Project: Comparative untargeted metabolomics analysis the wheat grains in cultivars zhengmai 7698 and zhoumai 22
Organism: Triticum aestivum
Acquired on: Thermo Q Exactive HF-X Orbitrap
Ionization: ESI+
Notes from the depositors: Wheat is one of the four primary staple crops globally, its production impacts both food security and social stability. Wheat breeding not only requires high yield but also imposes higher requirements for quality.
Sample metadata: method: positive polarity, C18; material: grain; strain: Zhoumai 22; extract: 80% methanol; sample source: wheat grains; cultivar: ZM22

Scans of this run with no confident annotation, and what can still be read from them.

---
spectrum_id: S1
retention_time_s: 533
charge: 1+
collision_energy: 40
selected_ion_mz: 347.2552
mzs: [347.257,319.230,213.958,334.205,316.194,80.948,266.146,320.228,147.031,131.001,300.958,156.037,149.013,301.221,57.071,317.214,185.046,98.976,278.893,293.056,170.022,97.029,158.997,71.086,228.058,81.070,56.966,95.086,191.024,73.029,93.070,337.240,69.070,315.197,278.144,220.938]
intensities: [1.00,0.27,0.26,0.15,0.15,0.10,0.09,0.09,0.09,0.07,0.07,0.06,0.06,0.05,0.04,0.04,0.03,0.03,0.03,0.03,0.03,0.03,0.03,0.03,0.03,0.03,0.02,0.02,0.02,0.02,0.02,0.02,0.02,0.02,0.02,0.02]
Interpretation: Small ions: 97.029 C5H5O2+, 95.086 C7H11+, 93.070 C7H9+, 81.070 C6H9+, 73.029 C3H5O2+, 71.086 C5H11+, 69.070 C5H9+, 57.071 C4H9+.

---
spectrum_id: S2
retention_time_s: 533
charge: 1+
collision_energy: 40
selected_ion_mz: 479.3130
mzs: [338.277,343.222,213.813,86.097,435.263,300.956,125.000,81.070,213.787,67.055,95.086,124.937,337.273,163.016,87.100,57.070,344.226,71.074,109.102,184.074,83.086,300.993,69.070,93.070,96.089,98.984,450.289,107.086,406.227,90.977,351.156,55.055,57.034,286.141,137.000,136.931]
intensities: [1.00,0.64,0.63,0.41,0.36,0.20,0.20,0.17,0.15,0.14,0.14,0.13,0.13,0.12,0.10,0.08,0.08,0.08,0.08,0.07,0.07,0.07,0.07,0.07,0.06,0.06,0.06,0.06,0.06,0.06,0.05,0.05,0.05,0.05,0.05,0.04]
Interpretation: Small ions: 109.102 C8H13+, 107.086 C8H11+, 95.086 C7H11+, 93.070 C7H9+, 86.097 C5H12N+, 83.086 C6H11+, 81.070 C6H9+, 69.070 C5H9+, 67.055 C5H7+, 57.070 C4H9+. The spectrum may be mixed.

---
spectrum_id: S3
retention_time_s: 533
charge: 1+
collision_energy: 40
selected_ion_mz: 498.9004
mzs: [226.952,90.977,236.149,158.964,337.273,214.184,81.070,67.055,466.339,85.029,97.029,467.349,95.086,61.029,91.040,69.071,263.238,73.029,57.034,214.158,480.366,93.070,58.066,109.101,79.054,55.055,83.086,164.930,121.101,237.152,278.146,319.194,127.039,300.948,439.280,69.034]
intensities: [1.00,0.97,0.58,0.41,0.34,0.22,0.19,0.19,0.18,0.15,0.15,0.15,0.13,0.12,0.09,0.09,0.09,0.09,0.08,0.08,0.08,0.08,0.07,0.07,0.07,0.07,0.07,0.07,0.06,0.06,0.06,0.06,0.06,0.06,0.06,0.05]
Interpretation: Small ions: 109.101 C8H13+, 97.029 C5H5O2+, 95.086 C7H11+, 93.070 C7H9+, 91.040 C3H7O3+, 85.029 C4H5O2+, 83.086 C6H11+, 81.070 C6H9+, 79.054 C6H7+, 73.029 C3H5O2+, 69.071 C5H9+, 69.034 C4H5O+, 67.055 C5H7+, 61.029 C2H5O2+, 58.066 C3H8N+, 57.034 C3H5O+, 55.055 C4H7+. The spectrum may be mixed.

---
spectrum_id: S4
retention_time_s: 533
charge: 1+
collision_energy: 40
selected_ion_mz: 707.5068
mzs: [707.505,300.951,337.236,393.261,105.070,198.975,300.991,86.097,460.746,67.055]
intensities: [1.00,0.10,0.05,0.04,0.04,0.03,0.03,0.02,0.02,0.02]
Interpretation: Small ions: 105.070 C8H9+, 86.097 C5H12N+, 67.055 C5H7+. Often a marker: 86.097 (leucine or isoleucine immonium); isomers are possible.

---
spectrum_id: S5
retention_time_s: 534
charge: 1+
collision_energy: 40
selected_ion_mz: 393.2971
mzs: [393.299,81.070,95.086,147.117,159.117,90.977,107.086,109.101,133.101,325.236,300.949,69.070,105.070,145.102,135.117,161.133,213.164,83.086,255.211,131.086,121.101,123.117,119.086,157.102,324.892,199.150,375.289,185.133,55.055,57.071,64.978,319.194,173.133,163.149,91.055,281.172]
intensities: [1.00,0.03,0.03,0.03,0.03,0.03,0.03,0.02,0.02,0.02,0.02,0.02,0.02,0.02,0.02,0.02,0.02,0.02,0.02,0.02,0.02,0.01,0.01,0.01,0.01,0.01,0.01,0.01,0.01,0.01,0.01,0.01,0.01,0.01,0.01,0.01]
assignment: ["C22H42NaO4+ (precursor)","C6H9+","C7H11+","C11H15+","C12H15+",null,"C8H11+","C8H13+","C10H13+","C17H34NaO4+ (C5H8 lost)",null,"C5H9+","C8H9+","C11H13+","C10H15+","C12H17+","C16H21+","C6H11+","C19H27+","C10H11+","C9H13+","C9H15+","C9H11+","C12H13+",null,"C15H19+","C22H40NaO3+ (H2O lost)","C14H17+","C4H7+","C4H9+",null,null,"C13H17+","C12H19+","C7H7+","C14H26NaO4+"]
Interpretation: Tentative composition C22H42NaO4+. The call may need more than this one scan. Confidence 0.53.
Possible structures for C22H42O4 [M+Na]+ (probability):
Dioctyl adipate, CCCCCCCCOC(=O)CCCCC(=O)OCCCCCCCC: 0.10
Di(2-ethylhexyl) adipate, CCCCC(CC)COC(=O)CCCCC(=O)OCC(CC)CCCC: 0.03
not listed: 0.87

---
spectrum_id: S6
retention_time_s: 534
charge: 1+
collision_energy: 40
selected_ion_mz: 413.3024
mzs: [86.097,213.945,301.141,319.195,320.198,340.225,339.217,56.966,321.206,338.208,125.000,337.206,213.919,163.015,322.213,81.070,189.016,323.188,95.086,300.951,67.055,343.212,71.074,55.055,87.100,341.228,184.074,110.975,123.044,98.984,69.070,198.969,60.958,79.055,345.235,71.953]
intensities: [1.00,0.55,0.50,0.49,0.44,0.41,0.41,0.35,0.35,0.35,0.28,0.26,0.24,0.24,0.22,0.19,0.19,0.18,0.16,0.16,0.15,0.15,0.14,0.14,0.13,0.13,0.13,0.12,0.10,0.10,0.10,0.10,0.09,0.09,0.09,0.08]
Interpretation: Small ions: 95.086 C7H11+, 86.097 C5H12N+, 81.070 C6H9+, 79.055 C6H7+, 69.070 C5H9+, 67.055 C5H7+, 55.055 C4H7+. The spectrum may be mixed.

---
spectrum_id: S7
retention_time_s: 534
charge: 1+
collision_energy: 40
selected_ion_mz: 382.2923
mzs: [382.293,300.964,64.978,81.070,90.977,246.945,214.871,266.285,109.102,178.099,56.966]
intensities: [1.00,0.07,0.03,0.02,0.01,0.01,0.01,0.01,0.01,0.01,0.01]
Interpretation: Small ions: 109.102 C8H13+, 81.070 C6H9+.

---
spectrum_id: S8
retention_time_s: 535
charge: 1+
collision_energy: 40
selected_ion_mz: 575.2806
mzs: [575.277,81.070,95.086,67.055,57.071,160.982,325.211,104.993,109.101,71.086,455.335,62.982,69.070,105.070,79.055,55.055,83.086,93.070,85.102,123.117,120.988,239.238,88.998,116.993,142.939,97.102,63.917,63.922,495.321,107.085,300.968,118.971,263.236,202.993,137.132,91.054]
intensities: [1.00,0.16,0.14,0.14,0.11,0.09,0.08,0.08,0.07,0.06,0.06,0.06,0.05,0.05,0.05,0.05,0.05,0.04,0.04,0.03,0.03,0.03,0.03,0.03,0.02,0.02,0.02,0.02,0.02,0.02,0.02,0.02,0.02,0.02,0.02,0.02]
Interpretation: Small ions: 123.117 C9H15+, 109.101 C8H13+, 107.085 C8H11+, 105.070 C8H9+, 97.102 C7H13+, 95.086 C7H11+, 93.070 C7H9+, 91.054 C7H7+, 85.102 C6H13+, 83.086 C6H11+, 81.070 C6H9+, 79.055 C6H7+, 71.086 C5H11+, 69.070 C5H9+, 67.055 C5H7+, 57.071 C4H9+, 55.055 C4H7+.

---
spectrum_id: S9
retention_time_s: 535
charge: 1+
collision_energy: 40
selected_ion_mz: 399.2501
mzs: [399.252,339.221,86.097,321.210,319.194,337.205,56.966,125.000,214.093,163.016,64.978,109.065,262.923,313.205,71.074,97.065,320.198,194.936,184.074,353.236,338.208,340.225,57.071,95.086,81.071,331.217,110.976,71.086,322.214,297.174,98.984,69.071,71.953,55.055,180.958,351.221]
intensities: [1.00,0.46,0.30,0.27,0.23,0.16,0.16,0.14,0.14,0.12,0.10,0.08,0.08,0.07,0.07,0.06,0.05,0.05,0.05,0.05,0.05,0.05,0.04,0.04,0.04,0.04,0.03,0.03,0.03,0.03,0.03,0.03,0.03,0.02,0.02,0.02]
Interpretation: Small ions: 109.065 C7H9O+, 97.065 C6H9O+, 95.086 C7H11+, 86.097 C5H12N+, 81.071 C6H9+, 71.086 C5H11+, 69.071 C5H9+, 57.071 C4H9+, 55.055 C4H7+. The spectrum may be mixed.

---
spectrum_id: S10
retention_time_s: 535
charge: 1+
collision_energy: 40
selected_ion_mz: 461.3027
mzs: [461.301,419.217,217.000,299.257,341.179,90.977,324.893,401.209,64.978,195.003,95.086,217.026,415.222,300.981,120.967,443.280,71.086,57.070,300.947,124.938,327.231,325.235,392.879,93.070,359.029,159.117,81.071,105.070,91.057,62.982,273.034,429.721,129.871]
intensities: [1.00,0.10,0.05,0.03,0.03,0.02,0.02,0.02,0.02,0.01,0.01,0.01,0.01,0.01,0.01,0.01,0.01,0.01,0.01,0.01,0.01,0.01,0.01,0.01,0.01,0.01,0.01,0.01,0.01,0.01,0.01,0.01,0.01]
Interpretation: Small ions: 159.117 C12H15+, 105.070 C8H9+, 95.086 C7H11+, 93.070 C7H9+, 81.071 C6H9+, 71.086 C5H11+, 57.070 C4H9+.

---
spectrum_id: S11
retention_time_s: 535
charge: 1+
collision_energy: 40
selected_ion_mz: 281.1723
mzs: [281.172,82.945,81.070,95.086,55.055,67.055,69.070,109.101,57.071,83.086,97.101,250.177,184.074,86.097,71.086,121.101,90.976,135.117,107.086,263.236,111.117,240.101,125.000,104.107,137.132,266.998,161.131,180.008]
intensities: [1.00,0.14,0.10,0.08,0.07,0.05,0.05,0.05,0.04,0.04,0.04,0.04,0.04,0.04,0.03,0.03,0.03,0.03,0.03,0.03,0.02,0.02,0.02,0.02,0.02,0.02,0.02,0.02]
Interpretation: Small ions: 111.117 C8H15+, 109.101 C8H13+, 104.107 C5H14NO+, 97.101 C7H13+, 95.086 C7H11+, 86.097 C5H12N+, 83.086 C6H11+, 81.070 C6H9+, 71.086 C5H11+, 69.070 C5H9+, 67.055 C5H7+, 57.071 C4H9+, 55.055 C4H7+.

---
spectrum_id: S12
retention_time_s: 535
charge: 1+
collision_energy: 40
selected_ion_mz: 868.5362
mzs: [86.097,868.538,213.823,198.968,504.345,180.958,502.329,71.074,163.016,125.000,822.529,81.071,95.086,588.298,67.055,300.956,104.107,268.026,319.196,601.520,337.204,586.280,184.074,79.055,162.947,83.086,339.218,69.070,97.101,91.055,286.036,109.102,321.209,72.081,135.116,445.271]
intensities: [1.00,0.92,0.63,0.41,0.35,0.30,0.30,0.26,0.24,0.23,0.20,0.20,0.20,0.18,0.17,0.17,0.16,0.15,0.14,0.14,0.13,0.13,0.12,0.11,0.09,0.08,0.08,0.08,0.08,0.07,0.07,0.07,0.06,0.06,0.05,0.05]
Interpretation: Small ions: 109.102 C8H13+, 104.107 C5H14NO+, 97.101 C7H13+, 95.086 C7H11+, 91.055 C7H7+, 86.097 C5H12N+, 83.086 C6H11+, 81.071 C6H9+, 79.055 C6H7+, 72.081 C4H10N+, 69.070 C5H9+, 67.055 C5H7+. Often a marker: 104.107 (choline); isomers are possible.

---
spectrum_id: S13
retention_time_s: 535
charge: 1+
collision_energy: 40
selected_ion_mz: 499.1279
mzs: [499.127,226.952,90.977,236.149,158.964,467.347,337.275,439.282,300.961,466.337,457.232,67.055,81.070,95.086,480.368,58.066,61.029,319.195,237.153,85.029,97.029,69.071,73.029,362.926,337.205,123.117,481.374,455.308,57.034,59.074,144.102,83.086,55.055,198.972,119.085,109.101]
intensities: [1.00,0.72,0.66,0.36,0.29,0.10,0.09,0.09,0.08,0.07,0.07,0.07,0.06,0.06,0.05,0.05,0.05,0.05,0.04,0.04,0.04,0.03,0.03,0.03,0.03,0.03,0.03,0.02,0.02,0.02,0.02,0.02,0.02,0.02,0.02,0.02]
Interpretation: Small ions: 95.086 C7H11+, 85.029 C4H5O2+, 81.070 C6H9+, 67.055 C5H7+, 61.029 C2H5O2+, 58.066 C3H8N+. The spectrum may be mixed.

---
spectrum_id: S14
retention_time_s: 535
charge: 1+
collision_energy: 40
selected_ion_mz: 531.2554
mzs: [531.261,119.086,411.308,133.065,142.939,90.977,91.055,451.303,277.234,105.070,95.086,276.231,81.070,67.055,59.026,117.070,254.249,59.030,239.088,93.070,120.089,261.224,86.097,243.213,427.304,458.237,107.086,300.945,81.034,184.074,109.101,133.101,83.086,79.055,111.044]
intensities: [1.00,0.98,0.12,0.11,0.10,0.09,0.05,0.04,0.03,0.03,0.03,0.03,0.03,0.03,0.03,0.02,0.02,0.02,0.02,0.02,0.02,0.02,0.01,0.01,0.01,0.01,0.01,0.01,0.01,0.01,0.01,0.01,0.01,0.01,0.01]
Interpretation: Small ions: 119.086 C9H11+, 91.055 C7H7+. The spectrum may be mixed.

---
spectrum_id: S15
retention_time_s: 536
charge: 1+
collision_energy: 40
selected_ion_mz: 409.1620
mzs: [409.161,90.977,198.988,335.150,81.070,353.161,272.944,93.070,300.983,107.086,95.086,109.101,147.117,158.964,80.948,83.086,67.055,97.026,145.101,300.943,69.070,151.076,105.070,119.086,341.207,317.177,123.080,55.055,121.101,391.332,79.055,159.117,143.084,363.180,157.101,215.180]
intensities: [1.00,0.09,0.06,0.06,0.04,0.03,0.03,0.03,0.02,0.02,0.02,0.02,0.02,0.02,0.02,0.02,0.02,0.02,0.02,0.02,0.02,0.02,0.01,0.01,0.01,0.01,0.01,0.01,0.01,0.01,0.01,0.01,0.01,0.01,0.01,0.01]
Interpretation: Small ions: 159.117 C12H15+, 147.117 C11H15+, 121.101 C9H13+, 119.086 C9H11+, 109.101 C8H13+, 107.086 C8H11+, 105.070 C8H9+, 95.086 C7H11+, 93.070 C7H9+, 83.086 C6H11+, 81.070 C6H9+, 79.055 C6H7+, 69.070 C5H9+, 67.055 C5H7+, 55.055 C4H7+. The spectrum may be mixed.

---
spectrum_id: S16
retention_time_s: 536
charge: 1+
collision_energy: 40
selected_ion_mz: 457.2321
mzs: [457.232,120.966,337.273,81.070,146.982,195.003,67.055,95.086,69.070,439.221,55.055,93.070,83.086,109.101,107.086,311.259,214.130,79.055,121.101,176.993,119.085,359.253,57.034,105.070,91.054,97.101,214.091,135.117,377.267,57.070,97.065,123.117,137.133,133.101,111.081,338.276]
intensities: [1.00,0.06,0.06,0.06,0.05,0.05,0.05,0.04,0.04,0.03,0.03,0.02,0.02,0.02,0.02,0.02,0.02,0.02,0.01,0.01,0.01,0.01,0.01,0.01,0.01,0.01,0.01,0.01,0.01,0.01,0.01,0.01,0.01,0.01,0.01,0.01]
assignment: ["C21H39NaO7P+ (precursor)",null,"C19H38NaO3+","C6H9+","C2H5NaO4P+","C3H9NaO6P+","C5H7+","C7H11+","C5H9+","C21H37NaO6P+ (H2O lost)","C4H7+","C7H9+","C6H11+","C8H13+","C8H11+","C19H35O3+",null,"C6H7+","C9H13+","C3H7NaO5P+","C9H11+",null,"C3H5O+","C8H9+","C7H7+","C7H13+",null,"C10H15+","C21H38NaO4+ (HPO3 lost)","C4H9+","C6H9O+","C9H15+","C10H17+","C10H13+","C7H11O+",null]
Interpretation: Ion formula C21H39NaO7P+; adduct and structure open. Confidence 0.97.
